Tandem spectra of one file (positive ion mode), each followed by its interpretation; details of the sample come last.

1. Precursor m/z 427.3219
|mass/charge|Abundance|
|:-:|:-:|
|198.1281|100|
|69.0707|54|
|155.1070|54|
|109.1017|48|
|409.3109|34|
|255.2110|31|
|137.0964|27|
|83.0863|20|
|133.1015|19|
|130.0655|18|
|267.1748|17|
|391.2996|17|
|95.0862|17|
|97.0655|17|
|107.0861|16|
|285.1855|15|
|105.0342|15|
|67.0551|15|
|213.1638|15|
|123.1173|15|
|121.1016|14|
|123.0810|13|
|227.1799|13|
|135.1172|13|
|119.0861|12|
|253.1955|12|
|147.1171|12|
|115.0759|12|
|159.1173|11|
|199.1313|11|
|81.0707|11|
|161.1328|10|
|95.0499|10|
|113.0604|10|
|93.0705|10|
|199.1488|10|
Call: By mass alone: 161.1328 C12H17+, 159.1173 C12H15+, 155.1070 C9H15O2+, 147.1171 C11H15+, 137.0964 C9H13O+, 135.1172 C10H15+, 133.1015 C10H13+, 130.0655 C9H8N+, 123.1173 C9H15+, 123.0810 C8H11O+, 121.1016 C9H13+, 119.0861 C9H11+, 115.0759 C6H11O2+, 113.0604 C6H9O2+, 109.1017 C8H13+, 107.0861 C8H11+, 95.0862 C7H11+, 93.0705 C7H9+. Often a marker: 130.0655 (indole methylene); isomers are possible. Observed at 2630 s.

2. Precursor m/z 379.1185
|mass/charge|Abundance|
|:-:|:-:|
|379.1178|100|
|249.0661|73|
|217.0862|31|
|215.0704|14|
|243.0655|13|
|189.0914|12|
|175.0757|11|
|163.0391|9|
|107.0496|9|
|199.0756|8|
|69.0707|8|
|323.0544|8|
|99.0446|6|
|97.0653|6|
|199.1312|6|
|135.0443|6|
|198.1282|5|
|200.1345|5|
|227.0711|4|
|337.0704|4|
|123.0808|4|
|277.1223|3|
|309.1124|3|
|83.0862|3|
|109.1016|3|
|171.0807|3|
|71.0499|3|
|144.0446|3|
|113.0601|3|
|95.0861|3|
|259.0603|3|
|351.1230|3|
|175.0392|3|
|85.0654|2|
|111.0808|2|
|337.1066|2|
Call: By mass alone: 107.0496 C7H7O+, 99.0446 C5H7O2+, 97.0653 C6H9O+. Observed at 2630 s.

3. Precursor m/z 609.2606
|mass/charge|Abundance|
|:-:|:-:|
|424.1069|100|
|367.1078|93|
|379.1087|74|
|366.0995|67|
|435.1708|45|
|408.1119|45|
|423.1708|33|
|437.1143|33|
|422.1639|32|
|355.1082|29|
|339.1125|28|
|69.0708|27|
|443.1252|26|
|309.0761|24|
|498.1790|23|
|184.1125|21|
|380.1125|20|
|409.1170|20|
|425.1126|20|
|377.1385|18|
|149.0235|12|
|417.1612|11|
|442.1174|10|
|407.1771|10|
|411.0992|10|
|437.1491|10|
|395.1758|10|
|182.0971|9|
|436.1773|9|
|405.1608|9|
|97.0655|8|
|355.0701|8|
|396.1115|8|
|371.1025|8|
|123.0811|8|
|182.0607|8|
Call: By mass alone: 123.0811 C8H11O+, 97.0655 C6H9O+. Observed at 2630 s.

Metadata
Sample origin: Aspergillus terreus
Mass spectrometer: Q Exactive
Data set: FAC-MS A terreus
